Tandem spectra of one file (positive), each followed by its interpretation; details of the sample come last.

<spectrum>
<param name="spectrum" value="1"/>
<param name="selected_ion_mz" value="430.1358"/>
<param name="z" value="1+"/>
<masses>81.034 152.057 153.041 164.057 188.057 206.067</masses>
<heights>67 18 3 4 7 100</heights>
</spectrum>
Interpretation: Fragments with one fitting formula: 81.034 C5H5O+. No formula scored well. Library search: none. RT 387 s.

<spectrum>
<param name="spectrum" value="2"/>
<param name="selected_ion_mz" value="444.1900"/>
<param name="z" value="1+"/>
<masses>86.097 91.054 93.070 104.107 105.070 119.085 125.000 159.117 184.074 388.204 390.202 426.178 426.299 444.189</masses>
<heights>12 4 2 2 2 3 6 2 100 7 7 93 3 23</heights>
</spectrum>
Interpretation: Fragments with one fitting formula: 86.097 C5H12N+. Tentative formulas, best first: C19H31N3O7P+, score 0.12. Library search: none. RT 388 s.

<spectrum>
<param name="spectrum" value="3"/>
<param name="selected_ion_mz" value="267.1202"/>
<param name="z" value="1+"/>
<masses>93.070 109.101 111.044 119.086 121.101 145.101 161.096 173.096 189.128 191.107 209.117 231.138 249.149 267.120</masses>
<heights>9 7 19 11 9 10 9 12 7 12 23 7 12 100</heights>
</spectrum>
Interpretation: C12H20NaO5+; most likely C12H20O5 as [M+Na]+. No structure assigned. Confidence 0.75. RT 389 s.
Assigned peaks: m/z 93.070 C7H9+; m/z 109.101 C8H13+; m/z 111.044 C6H7O2+; m/z 119.086 C9H11+; m/z 121.101 C9H13+; m/z 161.096 C11H13O+; m/z 173.096 C12H13O+; m/z 191.107 C12H15O2+; m/z 209.117 C12H17O3+; m/z 267.120 C12H20NaO5+ precursor

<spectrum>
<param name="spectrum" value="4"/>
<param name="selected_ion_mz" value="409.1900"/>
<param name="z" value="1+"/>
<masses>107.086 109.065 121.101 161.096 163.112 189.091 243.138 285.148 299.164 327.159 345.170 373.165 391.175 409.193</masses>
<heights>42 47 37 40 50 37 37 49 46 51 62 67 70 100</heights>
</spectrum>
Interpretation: Reads as calcium adduct ion (CaC17H36NO5Cl+). Confidence 0.52. RT 390 s.

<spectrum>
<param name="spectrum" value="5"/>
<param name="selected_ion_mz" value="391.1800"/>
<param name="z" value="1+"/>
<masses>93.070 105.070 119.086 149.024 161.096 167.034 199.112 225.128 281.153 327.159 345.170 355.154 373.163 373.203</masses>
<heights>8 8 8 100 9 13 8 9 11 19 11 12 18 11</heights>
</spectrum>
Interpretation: Reads as calcium adduct ion (CaC17H34NO4Cl+). Confidence 0.56. RT 393 s.

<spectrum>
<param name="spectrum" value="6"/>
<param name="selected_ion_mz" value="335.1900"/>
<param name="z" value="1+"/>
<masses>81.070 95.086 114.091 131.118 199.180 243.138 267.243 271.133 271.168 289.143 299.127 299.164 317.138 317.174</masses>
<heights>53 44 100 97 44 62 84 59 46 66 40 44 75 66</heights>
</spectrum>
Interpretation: Reads as calcium adduct ion (CaC18H31O3+). Confidence 0.57. RT 394 s.

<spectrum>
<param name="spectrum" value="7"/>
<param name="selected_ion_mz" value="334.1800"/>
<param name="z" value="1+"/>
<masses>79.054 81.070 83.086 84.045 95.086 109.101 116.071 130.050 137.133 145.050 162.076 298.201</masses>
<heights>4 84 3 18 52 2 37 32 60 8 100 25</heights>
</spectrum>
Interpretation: Fragments with one fitting formula: 162.076 C6H12NO4+, 145.050 C6H9O4+, 137.133 C10H17+, 130.050 C5H8NO3+, 116.071 C5H10NO2+, 95.086 C7H11+, 84.045 C4H6NO+, 81.070 C6H9+. Commonly read as 84.045 (glutamate or glutamine fragment), though other structures fit. No formula scored well. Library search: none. RT 395 s.

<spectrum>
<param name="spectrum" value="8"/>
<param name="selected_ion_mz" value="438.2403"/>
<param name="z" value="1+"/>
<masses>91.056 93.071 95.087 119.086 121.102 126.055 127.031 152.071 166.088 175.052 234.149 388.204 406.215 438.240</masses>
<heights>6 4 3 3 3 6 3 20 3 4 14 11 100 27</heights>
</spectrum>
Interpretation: Precursor loses CH4O to 406.215. Fragments with one fitting formula: 152.071 C8H10NO2+, 126.055 C6H8NO2+. No formula scored well. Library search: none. RT 395 s.

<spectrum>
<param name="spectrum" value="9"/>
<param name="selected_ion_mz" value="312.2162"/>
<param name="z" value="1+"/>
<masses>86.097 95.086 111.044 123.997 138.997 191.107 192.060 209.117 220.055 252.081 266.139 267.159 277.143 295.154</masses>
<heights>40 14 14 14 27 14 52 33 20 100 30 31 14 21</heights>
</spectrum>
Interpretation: Ion formula probably C17H30NO4+. This scan alone may not settle the call. Much of the strong signal is not assigned to this ion. RT 396 s.

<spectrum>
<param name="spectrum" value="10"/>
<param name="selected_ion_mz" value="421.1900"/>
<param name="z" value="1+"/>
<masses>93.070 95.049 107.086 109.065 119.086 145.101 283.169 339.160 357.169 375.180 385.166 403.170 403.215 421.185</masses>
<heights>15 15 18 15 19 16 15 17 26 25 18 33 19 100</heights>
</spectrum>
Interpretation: Fragments with one fitting formula: 119.086 C9H11+, 109.065 C7H9O+, 107.086 C8H11+, 95.049 C6H7O+, 93.070 C7H9+. No formula scored well. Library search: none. RT 398 s.

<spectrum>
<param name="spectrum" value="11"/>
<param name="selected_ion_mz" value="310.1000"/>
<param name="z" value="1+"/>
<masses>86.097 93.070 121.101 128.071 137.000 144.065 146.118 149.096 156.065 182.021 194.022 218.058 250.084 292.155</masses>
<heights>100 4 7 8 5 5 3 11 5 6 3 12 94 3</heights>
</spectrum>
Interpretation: Fragments with one fitting formula: 156.065 C7H10NO3+, 144.065 C6H10NO3+, 128.071 C6H10NO2+, 86.097 C5H12N+. Commonly read as 86.097 (leucine or isoleucine immonium), though other structures fit. No formula scored well. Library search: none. RT 401 s.

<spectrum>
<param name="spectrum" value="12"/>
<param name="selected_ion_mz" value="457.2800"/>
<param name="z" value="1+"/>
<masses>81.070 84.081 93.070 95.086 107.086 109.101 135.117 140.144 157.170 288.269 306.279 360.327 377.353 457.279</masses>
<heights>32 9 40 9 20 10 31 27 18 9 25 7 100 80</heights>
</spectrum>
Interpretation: Fragments with one fitting formula: 157.170 C9H21N2+, 140.144 C9H18N+, 135.117 C10H15+, 109.101 C8H13+, 107.086 C8H11+, 95.086 C7H11+, 93.070 C7H9+, 84.081 C5H10N+, 81.070 C6H9+. No formula scored well. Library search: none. RT 406 s.

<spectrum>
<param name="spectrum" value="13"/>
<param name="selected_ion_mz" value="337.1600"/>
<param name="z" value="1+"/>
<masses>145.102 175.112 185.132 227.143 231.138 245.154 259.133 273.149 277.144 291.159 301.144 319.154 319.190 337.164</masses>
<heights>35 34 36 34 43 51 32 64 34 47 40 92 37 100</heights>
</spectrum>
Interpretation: Reads as calcium adduct ion (CaC13H31NO4S+). Confidence 0.57. RT 408 s.

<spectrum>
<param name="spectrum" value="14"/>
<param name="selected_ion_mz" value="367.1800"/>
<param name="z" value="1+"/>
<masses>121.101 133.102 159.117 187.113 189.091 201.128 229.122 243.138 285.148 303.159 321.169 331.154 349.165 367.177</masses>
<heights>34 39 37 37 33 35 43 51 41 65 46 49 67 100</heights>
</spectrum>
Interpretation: Reads as calcium adduct ion (CaC18H31O5+). Confidence 0.54. RT 408 s.

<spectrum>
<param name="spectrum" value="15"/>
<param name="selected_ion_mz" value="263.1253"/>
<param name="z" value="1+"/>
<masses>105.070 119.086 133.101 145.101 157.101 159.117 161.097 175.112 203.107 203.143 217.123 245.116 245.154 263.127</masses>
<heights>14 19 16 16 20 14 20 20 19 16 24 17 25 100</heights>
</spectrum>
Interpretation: Ion formula probably C13H20NaO4+. Confidence 0.57. RT 410 s.
Assigned peaks: m/z 105.070 C8H9+; m/z 119.086 C9H11+; m/z 157.101 C12H13+; m/z 159.117 C12H15+; m/z 161.097 C11H13O+; m/z 175.112 C12H15O+; m/z 203.107 C13H15O2+; m/z 263.127 C13H20NaO4+ precursor

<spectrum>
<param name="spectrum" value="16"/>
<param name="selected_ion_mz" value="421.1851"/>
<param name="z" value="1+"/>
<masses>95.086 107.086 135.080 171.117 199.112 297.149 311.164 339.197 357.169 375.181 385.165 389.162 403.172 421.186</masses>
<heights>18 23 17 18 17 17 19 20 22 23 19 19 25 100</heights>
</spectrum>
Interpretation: C22H29O8+; most likely C22H28O8 as [M+H]+. No structure assigned. Confidence 0.85. RT 411 s.
Assigned peaks: m/z 95.086 C7H11+; m/z 107.086 C8H11+; m/z 135.080 C9H11O+; m/z 171.117 C13H15+; m/z 199.112 C14H15O+; m/z 297.149 C19H21O3+; m/z 311.164 C20H23O3+; m/z 357.169 C21H25O5+; m/z 375.181 C21H27O6+; m/z 385.165 C22H25O6+; m/z 421.186 C22H29O8+ precursor

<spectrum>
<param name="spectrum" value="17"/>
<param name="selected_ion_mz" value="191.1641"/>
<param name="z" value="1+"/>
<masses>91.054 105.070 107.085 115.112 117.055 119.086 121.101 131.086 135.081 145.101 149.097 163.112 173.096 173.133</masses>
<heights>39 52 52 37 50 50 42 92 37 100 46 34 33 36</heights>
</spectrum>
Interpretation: Ion formula probably C10H23O3+. This scan alone may not settle the call. Much of the strong signal is not assigned to this ion. RT 412 s.

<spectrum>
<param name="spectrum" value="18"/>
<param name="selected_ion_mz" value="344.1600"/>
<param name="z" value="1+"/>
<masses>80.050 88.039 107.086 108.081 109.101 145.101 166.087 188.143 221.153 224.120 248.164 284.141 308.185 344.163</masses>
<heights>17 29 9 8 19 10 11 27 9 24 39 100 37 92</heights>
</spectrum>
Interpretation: Fragments with one fitting formula: 166.087 C9H12NO2+, 109.101 C8H13+, 108.081 C7H10N+, 107.086 C8H11+, 88.039 C3H6NO2+, 80.050 C5H6N+. No formula scored well. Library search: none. RT 412 s.

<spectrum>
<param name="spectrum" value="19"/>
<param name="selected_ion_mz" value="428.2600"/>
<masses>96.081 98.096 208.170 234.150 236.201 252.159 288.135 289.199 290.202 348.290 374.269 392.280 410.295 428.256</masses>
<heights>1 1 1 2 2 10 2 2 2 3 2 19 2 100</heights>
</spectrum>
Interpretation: Fragments with one fitting formula: 98.096 C6H12N+, 96.081 C6H10N+. No formula scored well. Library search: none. RT 414 s.

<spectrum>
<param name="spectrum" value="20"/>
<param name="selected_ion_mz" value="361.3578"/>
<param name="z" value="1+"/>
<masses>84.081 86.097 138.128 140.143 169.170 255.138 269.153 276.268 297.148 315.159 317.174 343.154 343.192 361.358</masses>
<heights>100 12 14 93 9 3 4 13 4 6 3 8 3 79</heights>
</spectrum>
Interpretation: C24H45N2+; most likely C24H44N2 as [M+H]+. No structure assigned. Confidence 0.78. RT 416 s.
Assigned peaks: m/z 84.081 C5H10N+; m/z 86.097 C5H12N+; m/z 138.128 C9H16N+; m/z 140.143 C9H18N+; m/z 169.170 C10H21N2+; m/z 276.268 C19H34N+; m/z 361.358 C24H45N2+ precursor

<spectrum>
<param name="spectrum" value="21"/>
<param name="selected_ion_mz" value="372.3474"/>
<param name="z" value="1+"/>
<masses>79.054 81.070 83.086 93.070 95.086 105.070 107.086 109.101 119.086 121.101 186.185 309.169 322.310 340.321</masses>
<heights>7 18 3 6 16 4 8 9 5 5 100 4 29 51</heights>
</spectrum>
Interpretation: A weak lead: Cer 22:0;O2, C22H45NO3, [M+H]+. Confidence 0.54. RT 419 s.
Assigned peaks: m/z 79.054 C6H7+; m/z 81.070 C6H9+; m/z 93.070 C7H9+; m/z 95.086 C7H11+; m/z 105.070 C8H9+; m/z 107.086 C8H11+; m/z 109.101 C8H13+; m/z 119.086 C9H11+; m/z 121.101 C9H13+; m/z 186.185 C11H24NO+; m/z 322.310 C21H40NO+; m/z 340.321 C21H42NO2+

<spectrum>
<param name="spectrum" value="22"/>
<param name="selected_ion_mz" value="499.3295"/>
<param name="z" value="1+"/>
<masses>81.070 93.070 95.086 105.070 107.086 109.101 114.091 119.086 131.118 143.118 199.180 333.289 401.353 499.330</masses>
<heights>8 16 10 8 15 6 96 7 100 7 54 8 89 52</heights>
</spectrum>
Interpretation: Precursor loses H3PO4 to 401.353. Fragments with one fitting formula: 143.118 C7H15N2O+, 131.118 C6H15N2O+, 119.086 C9H11+, 114.091 C6H12NO+, 109.101 C8H13+, 107.086 C8H11+, 105.070 C8H9+, 95.086 C7H11+, 93.070 C7H9+, 81.070 C6H9+. Tentative formulas, best first: C26H48N2O5P+, score 0.27. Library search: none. RT 420 s.

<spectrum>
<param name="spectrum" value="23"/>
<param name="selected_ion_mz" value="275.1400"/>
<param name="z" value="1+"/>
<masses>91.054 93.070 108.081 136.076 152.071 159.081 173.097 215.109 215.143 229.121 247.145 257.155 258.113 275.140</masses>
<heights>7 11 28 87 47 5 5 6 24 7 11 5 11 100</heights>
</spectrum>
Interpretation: C15H19N2O3+; most likely C15H18N2O3 as [M+H]+. No structure assigned. Confidence 0.87. RT 424 s.
Assigned peaks: m/z 91.054 C7H7+; m/z 93.070 C7H9+; m/z 108.081 C7H10N+; m/z 136.076 C8H10NO+; m/z 152.071 C8H10NO2+; m/z 159.081 C11H11O+; m/z 173.097 C12H13O+; m/z 247.145 C14H19N2O2+; m/z 258.113 C15H16NO3+; m/z 275.140 C15H19N2O3+ precursor

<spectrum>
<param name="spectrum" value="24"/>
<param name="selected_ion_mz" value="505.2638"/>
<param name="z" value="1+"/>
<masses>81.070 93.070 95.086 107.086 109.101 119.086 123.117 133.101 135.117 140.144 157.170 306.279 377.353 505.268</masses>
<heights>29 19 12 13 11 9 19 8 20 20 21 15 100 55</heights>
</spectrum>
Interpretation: Fragments with one fitting formula: 157.170 C9H21N2+, 140.144 C9H18N+, 135.117 C10H15+, 123.117 C9H15+, 119.086 C9H11+, 109.101 C8H13+, 107.086 C8H11+, 95.086 C7H11+, 93.070 C7H9+, 81.070 C6H9+. No formula scored well. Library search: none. RT 425 s.

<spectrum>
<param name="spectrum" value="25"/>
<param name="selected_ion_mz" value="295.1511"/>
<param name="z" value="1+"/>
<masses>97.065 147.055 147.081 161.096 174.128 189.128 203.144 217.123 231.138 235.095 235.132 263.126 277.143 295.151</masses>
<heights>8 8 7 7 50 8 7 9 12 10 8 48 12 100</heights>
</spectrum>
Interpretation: Ion formula probably C11H23N2O7+. The call may need more than this one scan. RT 425 s.

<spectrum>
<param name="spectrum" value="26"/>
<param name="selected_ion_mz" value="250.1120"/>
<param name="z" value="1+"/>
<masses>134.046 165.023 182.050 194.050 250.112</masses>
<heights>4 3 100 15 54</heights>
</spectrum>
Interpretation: [M+H]+ of C11H15N5S; best candidate, uncertain: N-(3-methylbut-2-enyl)-2-methylsulfanyl-7H-purin-6-amine, CSc1nc(NCC=C(C)C)c2[nH]cnc2n1. Confidence 0.61. RT 425 s.
Assigned peaks: m/z 134.046 C5H4N5+; m/z 182.050 C6H8N5S+; m/z 194.050 C7H8N5S+; m/z 250.112 C11H16N5S+ precursor
Structure candidates for C11H15N5S [M+H]+, most likely first: N-(3-methylbut-2-enyl)-2-methylsulfanyl-7H-purin-6-amine, CSc1nc(NCC=C(C)C)c2[nH]cnc2n1: 0.61; other: 0.39

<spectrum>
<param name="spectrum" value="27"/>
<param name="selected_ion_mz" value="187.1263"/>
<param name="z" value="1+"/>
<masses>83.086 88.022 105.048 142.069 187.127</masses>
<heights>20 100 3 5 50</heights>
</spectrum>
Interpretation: [M+H]+ of C9H18N2S, probably 3-cyclohexyl-1,1-dimethylthiourea, CN(C)C(=S)NC1CCCCC1. Confidence 0.76. RT 434 s.
Assigned peaks: m/z 83.086 C6H11+ (piece *C1CCCCC1); m/z 88.022 C3H6NS+; m/z 142.069 C7H12NS+; m/z 187.127 C9H19N2S+ precursor
Structure candidates for C9H18N2S [M+H]+, most likely first: 3-cyclohexyl-1,1-dimethylthiourea, CN(C)C(=S)NC1CCCCC1: 0.76; other: 0.24

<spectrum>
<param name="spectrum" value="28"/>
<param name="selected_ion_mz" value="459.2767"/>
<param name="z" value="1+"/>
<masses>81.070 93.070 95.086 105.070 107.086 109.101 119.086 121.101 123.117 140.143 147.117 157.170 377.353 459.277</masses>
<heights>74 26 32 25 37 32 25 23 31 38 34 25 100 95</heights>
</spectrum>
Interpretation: Fragments with one fitting formula: 157.170 C9H21N2+, 147.117 C11H15+, 140.143 C9H18N+, 123.117 C9H15+, 121.101 C9H13+, 119.086 C9H11+, 109.101 C8H13+, 107.086 C8H11+, 105.070 C8H9+, 95.086 C7H11+, 93.070 C7H9+, 81.070 C6H9+. No formula scored well. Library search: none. RT 438 s.

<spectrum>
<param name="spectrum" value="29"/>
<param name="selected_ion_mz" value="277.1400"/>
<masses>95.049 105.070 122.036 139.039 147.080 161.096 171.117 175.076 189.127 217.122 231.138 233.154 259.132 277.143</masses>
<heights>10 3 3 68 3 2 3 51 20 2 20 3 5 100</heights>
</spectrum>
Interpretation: Fragments with one fitting formula: 139.039 C7H7O3+, 95.049 C6H7O+. No formula scored well. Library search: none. RT 440 s.

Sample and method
Source given for the study: environmental samples
Acquired on: Q Exactive
Material: seawater dissolved organic matter
Extract: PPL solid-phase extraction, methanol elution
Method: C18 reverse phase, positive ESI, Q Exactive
Latitude and longitude as deposited: 34.85 N, 121.56 W
Project: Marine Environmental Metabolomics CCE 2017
